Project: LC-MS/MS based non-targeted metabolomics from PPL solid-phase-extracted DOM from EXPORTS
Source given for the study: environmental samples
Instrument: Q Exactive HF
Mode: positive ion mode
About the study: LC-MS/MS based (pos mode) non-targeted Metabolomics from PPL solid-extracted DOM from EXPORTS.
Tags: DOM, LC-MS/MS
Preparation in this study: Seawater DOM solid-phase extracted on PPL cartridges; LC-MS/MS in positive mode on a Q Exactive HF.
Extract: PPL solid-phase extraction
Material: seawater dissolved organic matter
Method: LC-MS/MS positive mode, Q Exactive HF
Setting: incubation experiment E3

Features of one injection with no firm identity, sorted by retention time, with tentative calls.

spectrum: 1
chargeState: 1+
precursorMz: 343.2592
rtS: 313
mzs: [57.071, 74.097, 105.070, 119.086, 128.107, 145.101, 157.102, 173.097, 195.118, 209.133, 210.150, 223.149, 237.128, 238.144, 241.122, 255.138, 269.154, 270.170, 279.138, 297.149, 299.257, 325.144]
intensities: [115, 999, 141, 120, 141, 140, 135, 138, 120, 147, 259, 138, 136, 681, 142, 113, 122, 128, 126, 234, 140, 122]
Ion formula probably C18H35N2O4+.

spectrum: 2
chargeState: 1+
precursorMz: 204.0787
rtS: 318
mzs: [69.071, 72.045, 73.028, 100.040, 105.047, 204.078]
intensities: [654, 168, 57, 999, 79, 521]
Ion formula probably C9H15ClNO2+. Possibly formed in the source.
Fragment ions: 69.071: C5H9+ | 72.045: C3H6NO+ | 73.028: C3H5O2+ | 100.040: C4H6NO2+ | 105.047: C5H10Cl+ | 204.078: C9H15ClNO2+ precursor

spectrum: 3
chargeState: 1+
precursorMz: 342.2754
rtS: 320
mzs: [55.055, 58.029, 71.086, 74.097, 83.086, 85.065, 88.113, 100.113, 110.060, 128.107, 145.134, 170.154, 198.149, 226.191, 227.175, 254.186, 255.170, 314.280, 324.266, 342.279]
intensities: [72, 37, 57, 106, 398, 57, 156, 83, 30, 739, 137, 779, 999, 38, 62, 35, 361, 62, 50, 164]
Ion C18H36N3O3+, likely [M+H]+ of C18H35N3O3; structure open.
Fragment ions: 55.055: C4H7+ | 71.086: C5H11+ | 74.097: C4H12N+ | 83.086: C6H11+ | 85.065: C5H9O+ | 88.113: C5H14N+ | 100.113: C6H14N+ | 128.107: C7H14NO+ | 145.134: C7H17N2O+ | 170.154: C10H20NO+ | 198.149: C11H20NO2+ | 255.170: C13H23N2O3+ | 324.266: C18H34N3O2+ | 342.279: C18H36N3O3+ precursor

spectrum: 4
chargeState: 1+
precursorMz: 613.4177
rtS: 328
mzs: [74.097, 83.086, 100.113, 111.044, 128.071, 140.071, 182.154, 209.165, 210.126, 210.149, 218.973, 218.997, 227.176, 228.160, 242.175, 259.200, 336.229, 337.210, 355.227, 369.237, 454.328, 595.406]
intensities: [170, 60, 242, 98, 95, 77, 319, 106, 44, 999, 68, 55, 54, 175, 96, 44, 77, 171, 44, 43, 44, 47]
Ion C31H57N4O8+, likely [M+H]+ of C31H56N4O8; structure open. Class: Fatty Acyls.
Fragment ions: 74.097: C4H12N+ | 83.086: C6H11+ | 100.113: C6H14N+ | 111.044: C6H7O2+ | 128.071: C6H10NO2+ | 140.071: C7H10NO2+ | 182.154: C11H20NO+ | 209.165: C12H21N2O+ | 210.149: C12H20NO2+ | 227.176: C12H23N2O2+ | 228.160: C12H22NO3+ | 336.229: C18H30N3O3+ | 337.210: C13H29N4O6+

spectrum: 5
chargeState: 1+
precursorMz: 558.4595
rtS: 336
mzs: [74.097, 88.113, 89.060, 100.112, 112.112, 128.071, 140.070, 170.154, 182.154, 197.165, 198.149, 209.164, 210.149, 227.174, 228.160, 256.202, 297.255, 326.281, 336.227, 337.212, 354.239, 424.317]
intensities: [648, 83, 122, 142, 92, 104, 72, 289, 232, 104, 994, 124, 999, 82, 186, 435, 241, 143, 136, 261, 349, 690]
Low-mass fragments fit 170.154 C10H20NO+, 128.071 C6H10NO2+, 112.112 C7H14N+, 100.112 C6H14N+, 89.060 C4H9O2+, 88.113 C5H14N+, 74.097 C4H12N+.

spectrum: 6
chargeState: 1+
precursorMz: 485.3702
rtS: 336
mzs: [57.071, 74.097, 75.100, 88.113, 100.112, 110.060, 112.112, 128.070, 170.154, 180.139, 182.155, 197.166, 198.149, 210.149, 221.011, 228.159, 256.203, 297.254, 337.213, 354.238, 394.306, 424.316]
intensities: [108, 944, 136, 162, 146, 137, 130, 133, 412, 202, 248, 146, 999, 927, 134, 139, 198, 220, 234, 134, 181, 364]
Tentative formulas, best first: C25H49N4O5+ 0.14. Low-mass fragments fit 170.154 C10H20NO+, 112.112 C7H14N+, 110.060 C6H8NO+, 100.112 C6H14N+, 88.113 C5H14N+, 74.097 C4H12N+.

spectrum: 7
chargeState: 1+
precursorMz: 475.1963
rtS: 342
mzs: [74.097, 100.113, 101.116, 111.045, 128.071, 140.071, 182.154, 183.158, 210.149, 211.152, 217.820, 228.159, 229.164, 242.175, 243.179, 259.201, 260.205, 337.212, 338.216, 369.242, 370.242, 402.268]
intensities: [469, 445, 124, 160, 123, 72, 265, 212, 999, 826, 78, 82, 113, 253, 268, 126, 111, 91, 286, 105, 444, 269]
Low-mass fragments fit 140.071 C7H10NO2+, 128.071 C6H10NO2+, 111.045 C6H7O2+, 100.113 C6H14N+, 74.097 C4H12N+.

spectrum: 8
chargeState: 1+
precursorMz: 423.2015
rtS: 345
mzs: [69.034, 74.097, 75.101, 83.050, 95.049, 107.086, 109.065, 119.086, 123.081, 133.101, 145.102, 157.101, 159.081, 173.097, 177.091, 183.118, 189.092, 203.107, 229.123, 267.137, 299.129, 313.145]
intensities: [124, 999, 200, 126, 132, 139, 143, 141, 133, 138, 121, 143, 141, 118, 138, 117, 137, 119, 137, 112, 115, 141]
Ion formula probably C22H31O8+.
Possible structures for C22H30O8 [M+H]+ (probability): Neurolenin B, C=C1C(=O)OC2CC(C)C=CC(=O)C(C)(O)C(OC(C)=O)C(OC(=O)CC(C)C)C12 0.13 | something else 0.87
Fragment ions: 69.034: C4H5O+ | 83.050: C5H7O+ | 95.049: C6H7O+ | 107.086: C8H11+ | 109.065: C7H9O+ | 119.086: C9H11+ | 123.081: C8H11O+ | 133.101: C10H13+ | 145.102: C11H13+ | 157.101: C12H13+ | 159.081: C11H11O+ | 173.097: C12H13O+ | 177.091: C11H13O2+ | 183.118: C14H15+ | 189.092: C12H13O2+ | 203.107: C13H15O2+ | 229.123: C15H17O2+ | 313.145: C19H21O4+
